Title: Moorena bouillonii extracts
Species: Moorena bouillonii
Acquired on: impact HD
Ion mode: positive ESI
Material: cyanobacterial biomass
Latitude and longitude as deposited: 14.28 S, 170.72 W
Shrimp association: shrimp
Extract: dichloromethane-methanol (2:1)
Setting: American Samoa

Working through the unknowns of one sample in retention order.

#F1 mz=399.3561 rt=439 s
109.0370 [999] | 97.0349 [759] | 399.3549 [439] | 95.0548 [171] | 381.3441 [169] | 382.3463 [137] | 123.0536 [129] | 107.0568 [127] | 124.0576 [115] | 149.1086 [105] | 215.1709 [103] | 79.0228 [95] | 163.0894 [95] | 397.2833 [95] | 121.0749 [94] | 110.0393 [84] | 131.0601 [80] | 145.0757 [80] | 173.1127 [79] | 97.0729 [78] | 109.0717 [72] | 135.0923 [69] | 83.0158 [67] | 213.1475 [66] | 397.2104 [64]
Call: Precursor loses H2O to 381.3441. Low-mass fragments fit 145.0757 C9H9N2+, 131.0601 C8H7N2+.

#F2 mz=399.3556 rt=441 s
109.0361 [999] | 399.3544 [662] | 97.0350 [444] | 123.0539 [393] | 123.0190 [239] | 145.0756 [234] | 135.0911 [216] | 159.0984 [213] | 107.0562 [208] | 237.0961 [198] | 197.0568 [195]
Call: Low-mass fragments fit 145.0756 C9H9N2+, 135.0911 C8H11N2+, 123.0190 C5H3N2O2+.

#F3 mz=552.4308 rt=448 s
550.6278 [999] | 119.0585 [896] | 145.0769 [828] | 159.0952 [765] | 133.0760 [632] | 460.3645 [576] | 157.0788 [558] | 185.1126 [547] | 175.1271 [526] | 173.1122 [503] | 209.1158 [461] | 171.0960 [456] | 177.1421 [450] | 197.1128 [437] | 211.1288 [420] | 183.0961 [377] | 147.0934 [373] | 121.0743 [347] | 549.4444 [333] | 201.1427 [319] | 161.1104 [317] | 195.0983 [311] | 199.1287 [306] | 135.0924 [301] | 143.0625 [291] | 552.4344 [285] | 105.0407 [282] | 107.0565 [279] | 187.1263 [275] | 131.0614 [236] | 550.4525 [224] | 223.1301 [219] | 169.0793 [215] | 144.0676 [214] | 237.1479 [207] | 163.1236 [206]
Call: Low-mass fragments fit 163.1236 C10H15N2+, 133.0760 C8H9N2+.

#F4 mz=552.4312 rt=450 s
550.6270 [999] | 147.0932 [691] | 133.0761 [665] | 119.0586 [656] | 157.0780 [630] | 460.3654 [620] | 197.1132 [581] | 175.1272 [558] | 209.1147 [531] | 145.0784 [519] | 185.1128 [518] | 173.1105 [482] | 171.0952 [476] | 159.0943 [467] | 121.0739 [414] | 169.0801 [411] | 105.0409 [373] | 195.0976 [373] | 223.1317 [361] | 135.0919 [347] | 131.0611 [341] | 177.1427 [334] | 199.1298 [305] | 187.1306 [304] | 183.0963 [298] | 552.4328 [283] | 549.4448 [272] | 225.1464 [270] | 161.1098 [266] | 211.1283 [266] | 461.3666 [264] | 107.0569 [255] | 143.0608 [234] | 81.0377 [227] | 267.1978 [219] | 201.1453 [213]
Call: Low-mass fragments fit 143.0608 C9H7N2+, 135.0919 C8H11N2+, 133.0761 C8H9N2+.

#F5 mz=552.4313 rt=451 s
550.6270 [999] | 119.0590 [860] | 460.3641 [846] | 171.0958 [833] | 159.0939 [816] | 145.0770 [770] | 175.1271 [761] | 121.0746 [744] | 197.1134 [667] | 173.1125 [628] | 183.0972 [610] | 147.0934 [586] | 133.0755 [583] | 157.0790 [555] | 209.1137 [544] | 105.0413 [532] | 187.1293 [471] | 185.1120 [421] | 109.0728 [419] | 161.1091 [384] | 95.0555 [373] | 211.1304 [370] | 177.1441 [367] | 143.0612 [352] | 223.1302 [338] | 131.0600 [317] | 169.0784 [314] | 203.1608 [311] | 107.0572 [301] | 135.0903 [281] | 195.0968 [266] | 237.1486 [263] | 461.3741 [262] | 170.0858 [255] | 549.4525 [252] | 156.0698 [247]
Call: Low-mass fragments fit 133.0755 C8H9N2+, 131.0600 C8H7N2+.

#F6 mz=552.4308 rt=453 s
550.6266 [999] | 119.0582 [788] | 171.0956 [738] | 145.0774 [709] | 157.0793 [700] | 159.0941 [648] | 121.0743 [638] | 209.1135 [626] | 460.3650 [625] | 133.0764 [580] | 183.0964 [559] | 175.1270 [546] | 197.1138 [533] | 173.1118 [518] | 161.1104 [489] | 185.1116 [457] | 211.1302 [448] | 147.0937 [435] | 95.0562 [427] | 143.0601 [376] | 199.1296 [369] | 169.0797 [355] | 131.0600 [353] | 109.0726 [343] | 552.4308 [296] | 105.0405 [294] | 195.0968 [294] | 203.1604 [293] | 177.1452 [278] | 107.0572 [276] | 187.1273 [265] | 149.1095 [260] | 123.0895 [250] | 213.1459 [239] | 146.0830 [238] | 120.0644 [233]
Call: Low-mass fragments fit 143.0601 C9H7N2+, 133.0764 C8H9N2+, 131.0600 C8H7N2+.

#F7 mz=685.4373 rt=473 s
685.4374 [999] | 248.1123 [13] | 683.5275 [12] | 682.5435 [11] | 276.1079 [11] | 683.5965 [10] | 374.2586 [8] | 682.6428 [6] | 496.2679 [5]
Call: Composition C42H63NaO4P+; not identified further. Another ion of the same compound would help confirm this.

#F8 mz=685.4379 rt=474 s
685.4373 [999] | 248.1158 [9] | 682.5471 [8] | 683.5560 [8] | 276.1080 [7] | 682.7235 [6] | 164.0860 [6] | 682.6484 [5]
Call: Composition C42H63NaO4P+; not identified further. Another ion of the same compound would help confirm this.
